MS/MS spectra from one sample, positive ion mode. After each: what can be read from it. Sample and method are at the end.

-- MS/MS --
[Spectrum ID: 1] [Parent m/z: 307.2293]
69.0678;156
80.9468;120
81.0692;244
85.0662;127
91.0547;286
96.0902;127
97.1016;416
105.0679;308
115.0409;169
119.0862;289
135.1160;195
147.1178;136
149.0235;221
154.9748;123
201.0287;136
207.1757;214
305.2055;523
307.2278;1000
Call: Ion formula C19H31O3+; adduct and structure open. Elutes at 519 s.

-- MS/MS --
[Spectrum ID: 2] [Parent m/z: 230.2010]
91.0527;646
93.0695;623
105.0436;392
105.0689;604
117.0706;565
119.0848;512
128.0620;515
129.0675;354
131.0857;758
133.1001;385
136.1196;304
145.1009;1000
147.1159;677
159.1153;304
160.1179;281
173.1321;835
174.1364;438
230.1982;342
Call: Tentative composition C17H25+. What was isolated is the M+1 isotope of that ion. Elutes at 485 s.

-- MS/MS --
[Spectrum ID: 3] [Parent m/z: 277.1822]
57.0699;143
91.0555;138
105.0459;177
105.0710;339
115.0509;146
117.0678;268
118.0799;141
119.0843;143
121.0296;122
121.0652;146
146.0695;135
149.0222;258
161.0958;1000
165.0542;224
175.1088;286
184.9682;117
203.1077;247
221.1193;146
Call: Likely formula C17H24O3 ([M+H]+, ion C17H25O3+). Elutes at 511 s.

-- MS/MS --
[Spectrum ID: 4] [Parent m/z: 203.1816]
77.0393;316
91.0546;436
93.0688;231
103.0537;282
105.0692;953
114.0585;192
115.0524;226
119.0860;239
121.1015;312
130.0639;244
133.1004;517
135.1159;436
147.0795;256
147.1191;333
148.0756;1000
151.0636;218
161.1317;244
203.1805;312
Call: Ion formula C15H23+; adduct and structure open. Some main peaks are unassigned, so the spectrum may be mixed. Elutes at 482 s.

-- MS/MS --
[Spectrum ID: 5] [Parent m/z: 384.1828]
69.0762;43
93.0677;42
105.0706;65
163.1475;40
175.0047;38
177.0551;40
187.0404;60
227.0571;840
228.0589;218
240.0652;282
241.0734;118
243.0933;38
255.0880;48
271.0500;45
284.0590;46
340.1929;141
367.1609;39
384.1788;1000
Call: Tentative composition C22H26NO5+. This scan alone may not settle the call. Elutes at 504 s.
Peaks: 384.1788 = precursor; 241.0734 = C14H11NO3+•; 240.0652 = C14H10NO3+; 227.0571 = C13H9NO3+•; 177.0551 = C10H9O3+; 163.1475 = C12H19+; 105.0706 = C8H9+

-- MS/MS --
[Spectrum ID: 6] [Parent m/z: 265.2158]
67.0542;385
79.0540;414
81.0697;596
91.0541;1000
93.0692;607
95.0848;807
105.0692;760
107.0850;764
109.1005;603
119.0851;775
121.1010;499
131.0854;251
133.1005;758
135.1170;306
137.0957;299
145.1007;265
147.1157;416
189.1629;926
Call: Fragments with one fitting formula: 135.1170 C10H15+, 133.1005 C10H13+, 121.1010 C9H13+, 119.0851 C9H11+, 109.1005 C8H13+, 107.0850 C8H11+, 105.0692 C8H9+, 95.0848 C7H11+, 93.0692 C7H9+, 91.0541 C7H7+, 81.0697 C6H9+, 79.0540 C6H7+, 67.0542 C5H7+. Commonly read as 91.0541 (benzyl or tropylium), though other structures fit. Formula: undetermined. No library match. Elutes at 487 s.

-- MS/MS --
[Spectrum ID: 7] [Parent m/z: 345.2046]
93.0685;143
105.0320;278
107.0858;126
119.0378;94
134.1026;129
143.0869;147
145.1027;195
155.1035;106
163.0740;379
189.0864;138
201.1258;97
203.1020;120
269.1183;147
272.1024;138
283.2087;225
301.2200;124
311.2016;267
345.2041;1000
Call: Fragments with one fitting formula: 107.0858 C8H11+. Formula: undetermined. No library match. Elutes at 467 s.

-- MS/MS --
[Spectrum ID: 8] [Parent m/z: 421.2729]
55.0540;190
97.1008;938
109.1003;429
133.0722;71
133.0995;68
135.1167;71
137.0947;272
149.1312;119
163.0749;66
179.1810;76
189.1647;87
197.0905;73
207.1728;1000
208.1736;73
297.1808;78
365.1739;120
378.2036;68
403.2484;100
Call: Fragments with one fitting formula: 135.1167 C10H15+, 109.1003 C8H13+, 97.1008 C7H13+, 55.0540 C4H7+. Ranked ion formulas (unconfirmed): C23H37N2O5+ (score 0.22, explains 75%). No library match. Elutes at 499 s.

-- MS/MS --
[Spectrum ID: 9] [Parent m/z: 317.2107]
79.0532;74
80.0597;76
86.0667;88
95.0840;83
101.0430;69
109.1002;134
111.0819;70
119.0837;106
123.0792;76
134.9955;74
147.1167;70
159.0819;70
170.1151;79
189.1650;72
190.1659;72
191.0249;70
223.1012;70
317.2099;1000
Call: Ion formula C18H30NaO3+; adduct and structure open. This ion alone may not settle the call. Elutes at 471 s.

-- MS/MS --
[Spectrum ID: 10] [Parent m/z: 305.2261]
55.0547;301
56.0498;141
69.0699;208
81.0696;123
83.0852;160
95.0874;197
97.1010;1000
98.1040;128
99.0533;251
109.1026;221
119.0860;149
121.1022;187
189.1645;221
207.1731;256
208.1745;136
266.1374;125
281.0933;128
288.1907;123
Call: Fragments with one fitting formula: 119.0860 C9H11+, 97.1010 C7H13+, 83.0852 C6H11+, 81.0696 C6H9+, 69.0699 C5H9+, 56.0498 C3H6N+, 55.0547 C4H7+. Ranked ion formulas (unconfirmed): C18H29N2O2+ (score 0.10, explains 55%). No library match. Elutes at 454 s.

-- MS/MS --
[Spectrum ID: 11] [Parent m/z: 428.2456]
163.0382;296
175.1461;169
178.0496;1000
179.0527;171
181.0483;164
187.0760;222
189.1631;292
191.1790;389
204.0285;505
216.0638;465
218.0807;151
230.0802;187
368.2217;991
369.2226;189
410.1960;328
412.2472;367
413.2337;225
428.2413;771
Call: Likely Stachybomycin E, CC(=O)OC1CCC2(C)C(CCC(C)C23Cc2c(O)cc4c(c2O3)CN=C4O)C1(C)C or a close isomer (C25H33NO5, [M+H]+). Class: Isoindoles and derivatives. Elutes at 468 s.
Peaks: 428.2413 = precursor; 368.2217 = C23H30NO3+; 230.0802 = C13H12NO3+; 218.0807 = C12H12NO3+; 216.0638 = C12H10NO3+; 204.0285 = C10H6NO4+; 191.1790 = C14H23+; 189.1631 = C14H21+; 187.0760 = C12H11O2+; 181.0483 = C9H9O4+; 178.0496 = C9H8NO3+; 163.0382 = C9H7O3+

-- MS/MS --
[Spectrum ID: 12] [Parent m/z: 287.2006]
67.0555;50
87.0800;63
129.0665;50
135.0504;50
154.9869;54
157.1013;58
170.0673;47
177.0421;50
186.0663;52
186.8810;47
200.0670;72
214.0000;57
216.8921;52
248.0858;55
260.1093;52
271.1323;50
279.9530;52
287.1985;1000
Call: Tentative composition C17H28NaO2+. This ion alone may not settle the call. Elutes at 474 s.

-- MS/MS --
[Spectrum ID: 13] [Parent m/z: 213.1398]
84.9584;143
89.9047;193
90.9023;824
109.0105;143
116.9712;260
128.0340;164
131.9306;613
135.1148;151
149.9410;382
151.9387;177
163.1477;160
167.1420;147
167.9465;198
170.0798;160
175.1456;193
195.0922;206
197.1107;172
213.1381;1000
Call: Fragments with one fitting formula: 163.1477 C12H19+. Formula: undetermined. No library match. Elutes at 517 s.

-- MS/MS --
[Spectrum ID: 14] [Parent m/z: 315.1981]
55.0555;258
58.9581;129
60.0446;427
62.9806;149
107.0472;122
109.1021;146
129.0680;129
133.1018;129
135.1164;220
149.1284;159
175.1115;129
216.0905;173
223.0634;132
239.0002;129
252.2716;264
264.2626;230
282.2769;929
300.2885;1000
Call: Tentative composition C20H27O3+. Some main peaks are unassigned, so the spectrum may be mixed. Elutes at 514 s.

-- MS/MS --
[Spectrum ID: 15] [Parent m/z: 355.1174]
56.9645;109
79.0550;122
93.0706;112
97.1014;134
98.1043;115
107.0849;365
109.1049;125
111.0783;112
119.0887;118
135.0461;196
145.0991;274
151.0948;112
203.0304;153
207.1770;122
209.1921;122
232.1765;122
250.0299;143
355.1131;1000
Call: Ion formula C18H20NaO6+; adduct and structure open. This ion alone may not settle the call. Elutes at 463 s.

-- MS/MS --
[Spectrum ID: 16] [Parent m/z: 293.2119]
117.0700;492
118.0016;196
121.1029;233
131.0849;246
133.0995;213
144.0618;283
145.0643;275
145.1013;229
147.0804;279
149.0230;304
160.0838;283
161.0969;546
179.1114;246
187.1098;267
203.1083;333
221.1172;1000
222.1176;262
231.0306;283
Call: Tentative composition C18H29O3+. This scan alone may not settle the call. Some main peaks are unassigned, so the spectrum may be mixed. Elutes at 513 s.

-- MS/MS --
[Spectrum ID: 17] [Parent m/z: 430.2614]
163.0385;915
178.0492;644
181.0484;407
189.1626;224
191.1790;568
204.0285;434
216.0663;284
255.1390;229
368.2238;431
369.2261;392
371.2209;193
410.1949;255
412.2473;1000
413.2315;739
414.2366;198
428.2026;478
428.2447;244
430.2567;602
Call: Tentative composition C25H36NO5+. Elutes at 467 s.
Peaks: 430.2567 = precursor; 413.2315 = C25H33O5+; 412.2473 = C25H34NO4+; 371.2209 = C23H31O4+; 368.2238 = C23H30NO3+; 255.1390 = C17H19O2+; 216.0663 = C12H10NO3+; 204.0285 = C10H6NO4+; 191.1790 = C14H23+; 189.1626 = C14H21+; 181.0484 = C9H9O4+; 178.0492 = C9H8NO3+; 163.0385 = C9H7O3+

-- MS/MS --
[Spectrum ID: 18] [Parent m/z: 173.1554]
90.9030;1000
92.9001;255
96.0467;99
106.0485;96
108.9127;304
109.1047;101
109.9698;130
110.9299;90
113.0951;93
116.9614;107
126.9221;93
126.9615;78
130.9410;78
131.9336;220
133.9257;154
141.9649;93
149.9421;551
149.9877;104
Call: Tentative composition C10H21O2+. Some main peaks are unassigned, so the spectrum may be mixed. Elutes at 469 s.

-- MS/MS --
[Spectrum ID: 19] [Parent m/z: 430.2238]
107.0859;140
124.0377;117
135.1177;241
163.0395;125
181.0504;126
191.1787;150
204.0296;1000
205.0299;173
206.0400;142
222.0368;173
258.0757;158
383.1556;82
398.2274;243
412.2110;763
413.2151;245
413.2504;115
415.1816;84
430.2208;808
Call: Tentative composition C24H32NO6+. This scan alone may not settle the call. Elutes at 453 s.
Peaks: 430.2208 = precursor; 412.2110 = C24H30NO5+; 258.0757 = C14H12NO4+; 204.0296 = C10H6NO4+; 191.1787 = C14H23+; 163.0395 = C9H7O3+; 107.0859 = C8H11+

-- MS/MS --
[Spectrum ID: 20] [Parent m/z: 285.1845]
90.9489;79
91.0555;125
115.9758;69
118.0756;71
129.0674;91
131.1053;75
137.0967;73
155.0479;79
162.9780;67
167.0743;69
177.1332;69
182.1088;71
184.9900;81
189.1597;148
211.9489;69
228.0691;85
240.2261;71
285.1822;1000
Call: Ion formula C17H26NaO2+; adduct and structure open. This ion alone may not settle the call. Elutes at 489 s.

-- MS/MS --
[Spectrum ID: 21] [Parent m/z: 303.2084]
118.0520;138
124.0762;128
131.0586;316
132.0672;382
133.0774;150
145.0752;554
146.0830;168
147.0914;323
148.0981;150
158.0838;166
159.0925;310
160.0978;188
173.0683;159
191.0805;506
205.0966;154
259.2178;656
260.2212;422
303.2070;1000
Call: Tentative composition C18H27N2O2+. This scan alone may not settle the call. Elutes at 511 s.
Peaks: 303.2070 = precursor; 259.2178 = C17H27N2+; 205.0966 = C11H13N2O2+; 191.0805 = C10H11N2O2+; 158.0838 = C10H10N2+•; 148.0981 = C9H12N2+•; 147.0914 = C9H11N2+; 146.0830 = C9H10N2+•; 145.0752 = C9H9N2+; 132.0672 = C8H8N2+•; 124.0762 = C7H10NO+; 118.0520 = C7H6N2+•

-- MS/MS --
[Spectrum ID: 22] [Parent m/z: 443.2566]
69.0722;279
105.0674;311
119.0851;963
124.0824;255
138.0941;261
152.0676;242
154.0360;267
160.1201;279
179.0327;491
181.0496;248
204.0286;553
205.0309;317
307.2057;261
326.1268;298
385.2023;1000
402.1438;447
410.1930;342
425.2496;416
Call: Fragments with one fitting formula: 119.0851 C9H11+. Ranked ion formulas (unconfirmed): C25H35N2O5+ (score 0.24, explains 54%). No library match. Elutes at 450 s.

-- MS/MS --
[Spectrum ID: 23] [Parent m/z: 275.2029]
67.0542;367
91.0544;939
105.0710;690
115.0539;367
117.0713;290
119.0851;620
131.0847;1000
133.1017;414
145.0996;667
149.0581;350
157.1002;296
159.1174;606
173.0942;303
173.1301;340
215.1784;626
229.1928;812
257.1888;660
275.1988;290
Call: Ion formula C18H27O2+; adduct and structure open. Elutes at 523 s.

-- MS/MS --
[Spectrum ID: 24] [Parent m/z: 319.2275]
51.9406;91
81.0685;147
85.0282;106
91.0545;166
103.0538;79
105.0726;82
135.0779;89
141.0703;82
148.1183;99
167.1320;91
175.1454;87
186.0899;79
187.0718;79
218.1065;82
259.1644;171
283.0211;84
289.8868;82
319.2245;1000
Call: Tentative composition C18H32NaO3+. Elutes at 455 s.

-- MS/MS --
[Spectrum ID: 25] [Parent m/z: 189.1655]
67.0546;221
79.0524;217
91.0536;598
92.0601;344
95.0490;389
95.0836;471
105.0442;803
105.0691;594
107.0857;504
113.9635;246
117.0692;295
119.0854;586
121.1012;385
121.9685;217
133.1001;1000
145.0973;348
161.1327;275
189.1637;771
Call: Ion formula C14H21+; adduct and structure open. Some main peaks are unassigned, so the spectrum may be mixed. Elutes at 461 s.

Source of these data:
Species: Stachybotrys
Mass spectrometer: Xevo G2 Q-Tof
Dataset: Stachybotrys at
